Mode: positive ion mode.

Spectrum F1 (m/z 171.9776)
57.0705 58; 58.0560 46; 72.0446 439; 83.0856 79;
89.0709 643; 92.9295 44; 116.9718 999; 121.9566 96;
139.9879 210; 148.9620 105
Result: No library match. No formula scored well. Retention time: 9.8 min.

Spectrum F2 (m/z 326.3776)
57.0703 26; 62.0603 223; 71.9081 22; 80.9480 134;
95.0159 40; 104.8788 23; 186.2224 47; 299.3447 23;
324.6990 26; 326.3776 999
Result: Tentative composition C22H48N+. Retention time: 7.5 min.

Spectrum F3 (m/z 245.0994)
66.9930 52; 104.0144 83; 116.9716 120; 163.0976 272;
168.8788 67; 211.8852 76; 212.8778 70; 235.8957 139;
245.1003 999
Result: Tentative composition C9H18NaO6+. Another ion of the same compound would help confirm this. Retention time: 11.7 min.

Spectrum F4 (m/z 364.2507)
57.0703 115 (C4H9+); 71.0857 52 (C5H11+); 126.0217 999 (C2H8NO3S+)
Result: [M+H]+ of C18H37NO4S; probably Tau-C16:0, CCCCCCCCCCCCCCCC(=O)NCCS(=O)(=O)O or a near isomer. Class: Fatty Acyls. (p = 0.72). Retention time: 6.4 min.
Structure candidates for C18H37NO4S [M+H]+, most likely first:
Tau-C16:0, CCCCCCCCCCCCCCCC(=O)NCCS(=O)(=O)O (0.72)
other (0.28)

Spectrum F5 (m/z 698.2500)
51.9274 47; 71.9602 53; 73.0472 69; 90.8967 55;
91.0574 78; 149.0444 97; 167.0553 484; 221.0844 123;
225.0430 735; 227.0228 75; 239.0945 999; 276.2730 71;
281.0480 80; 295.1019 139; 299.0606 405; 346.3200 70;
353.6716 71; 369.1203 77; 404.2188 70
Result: Reads as siloxane background ion. (p = 0.95). Retention time: 10.1 min.

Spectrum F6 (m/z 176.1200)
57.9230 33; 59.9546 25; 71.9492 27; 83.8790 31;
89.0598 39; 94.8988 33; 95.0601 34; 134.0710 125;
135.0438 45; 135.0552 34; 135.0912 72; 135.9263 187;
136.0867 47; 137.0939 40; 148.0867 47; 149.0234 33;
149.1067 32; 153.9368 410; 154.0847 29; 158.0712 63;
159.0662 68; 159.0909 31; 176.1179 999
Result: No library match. No formula scored well. Fragments with one fitting formula: 148.0867 C8H10N3+. Retention time: 8.0 min.

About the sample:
Organism: Mus musculus
Instrument: Q Exactive
Preparation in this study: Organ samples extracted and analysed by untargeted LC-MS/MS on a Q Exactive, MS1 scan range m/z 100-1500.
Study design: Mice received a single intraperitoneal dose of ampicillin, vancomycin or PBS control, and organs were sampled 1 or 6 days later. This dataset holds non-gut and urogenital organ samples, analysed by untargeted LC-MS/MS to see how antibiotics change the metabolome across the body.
Sample: material: brain; sex: female
Project: ABX 3D Mouse Plates 22-28
MassIVE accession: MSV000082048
